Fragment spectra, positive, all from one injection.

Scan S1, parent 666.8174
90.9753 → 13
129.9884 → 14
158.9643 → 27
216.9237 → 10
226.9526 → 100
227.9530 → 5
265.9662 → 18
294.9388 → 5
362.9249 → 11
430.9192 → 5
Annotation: Reads as inorganic or metal-containing ion. Confidence 0.80. tR 11.2 min.

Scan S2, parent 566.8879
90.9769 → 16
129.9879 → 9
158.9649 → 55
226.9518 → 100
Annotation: Reads as inorganic or metal-containing ion. Confidence 0.80. tR 11.3 min.

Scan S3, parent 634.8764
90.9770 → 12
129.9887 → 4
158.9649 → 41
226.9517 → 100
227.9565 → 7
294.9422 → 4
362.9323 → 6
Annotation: Reads as inorganic or metal-containing ion. Confidence 0.80. tR 11.3 min.

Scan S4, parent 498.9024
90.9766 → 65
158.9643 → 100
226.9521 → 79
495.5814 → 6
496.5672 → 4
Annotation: Reads as salt cluster ion (C7H3O10F6Na6+). Confidence 0.96. tR 11.3 min.

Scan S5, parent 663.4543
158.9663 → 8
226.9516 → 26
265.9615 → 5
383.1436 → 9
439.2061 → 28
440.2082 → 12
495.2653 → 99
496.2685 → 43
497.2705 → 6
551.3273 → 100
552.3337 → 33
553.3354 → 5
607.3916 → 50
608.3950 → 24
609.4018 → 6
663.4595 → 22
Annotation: The ion is C42H64O4P+. This scan alone may not settle the call. tR 11.3 min.

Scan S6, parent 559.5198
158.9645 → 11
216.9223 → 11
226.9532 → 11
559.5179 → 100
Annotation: Reads as inorganic or metal-containing ion. Confidence 0.80. tR 11.4 min.

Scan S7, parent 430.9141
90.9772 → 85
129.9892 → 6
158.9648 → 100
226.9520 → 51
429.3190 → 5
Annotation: Reads as salt cluster ion (C6H6O12Na7+). Confidence 0.84. tR 11.6 min.

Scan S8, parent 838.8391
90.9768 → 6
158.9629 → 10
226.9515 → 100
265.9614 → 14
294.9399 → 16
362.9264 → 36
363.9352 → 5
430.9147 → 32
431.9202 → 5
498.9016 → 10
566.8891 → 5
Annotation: Reads as salt cluster ion (C12H8O20F6Na11+). Confidence 0.89. tR 11.7 min.

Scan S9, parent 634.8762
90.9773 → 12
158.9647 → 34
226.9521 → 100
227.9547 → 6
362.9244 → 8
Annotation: Reads as inorganic or metal-containing ion. Confidence 0.80. tR 11.8 min.

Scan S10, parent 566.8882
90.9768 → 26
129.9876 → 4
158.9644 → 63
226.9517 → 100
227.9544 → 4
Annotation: Reads as inorganic or metal-containing ion. Confidence 0.80. tR 11.8 min.

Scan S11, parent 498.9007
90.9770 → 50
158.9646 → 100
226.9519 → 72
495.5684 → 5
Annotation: Reads as salt cluster ion (C7H3O10F6Na6+). Confidence 0.96. tR 11.9 min.

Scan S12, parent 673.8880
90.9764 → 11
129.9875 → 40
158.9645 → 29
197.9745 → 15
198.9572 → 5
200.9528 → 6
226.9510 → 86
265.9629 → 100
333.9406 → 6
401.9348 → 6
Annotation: Reads as inorganic or metal-containing ion. Confidence 0.80. tR 11.9 min.

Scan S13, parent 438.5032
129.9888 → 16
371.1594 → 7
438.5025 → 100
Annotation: Ion formula probably C30H64N+. This scan alone may not settle the call. tR 12.0 min.

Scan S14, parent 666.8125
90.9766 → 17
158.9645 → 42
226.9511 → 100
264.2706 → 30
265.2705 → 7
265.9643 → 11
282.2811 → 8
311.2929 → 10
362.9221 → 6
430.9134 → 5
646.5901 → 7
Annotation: Reads as inorganic or metal-containing ion. Confidence 0.80. tR 12.0 min.

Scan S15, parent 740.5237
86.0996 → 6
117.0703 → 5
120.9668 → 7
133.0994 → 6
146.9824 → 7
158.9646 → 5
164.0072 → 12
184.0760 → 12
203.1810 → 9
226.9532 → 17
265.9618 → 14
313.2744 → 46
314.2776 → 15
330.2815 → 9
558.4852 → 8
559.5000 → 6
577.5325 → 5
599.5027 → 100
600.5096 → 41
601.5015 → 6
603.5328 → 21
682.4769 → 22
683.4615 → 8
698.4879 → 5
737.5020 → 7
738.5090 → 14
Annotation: The ion is C41H75NO8P+. tR 12.1 min.

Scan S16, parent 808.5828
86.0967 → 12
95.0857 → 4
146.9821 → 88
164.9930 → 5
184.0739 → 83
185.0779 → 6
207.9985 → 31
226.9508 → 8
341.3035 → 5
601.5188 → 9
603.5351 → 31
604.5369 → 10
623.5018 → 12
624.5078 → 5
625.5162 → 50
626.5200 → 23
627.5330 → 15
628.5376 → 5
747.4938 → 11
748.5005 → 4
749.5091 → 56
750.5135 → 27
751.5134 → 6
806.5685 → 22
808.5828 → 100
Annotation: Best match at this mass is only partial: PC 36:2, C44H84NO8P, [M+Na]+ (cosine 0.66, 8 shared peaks). No confident formula. Losses from the precursor: C3H9N to 749.5091. Fragments with one fitting formula: 86.0967 C5H12N+. tR 12.2 min.

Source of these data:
Organism: Mus musculus
Acquired on: impact
Preparation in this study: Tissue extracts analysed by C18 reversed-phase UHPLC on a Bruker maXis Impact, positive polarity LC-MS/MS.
Sample: method: C18 RP-UHPLC positive maXis Impact; material: vagina
MassIVE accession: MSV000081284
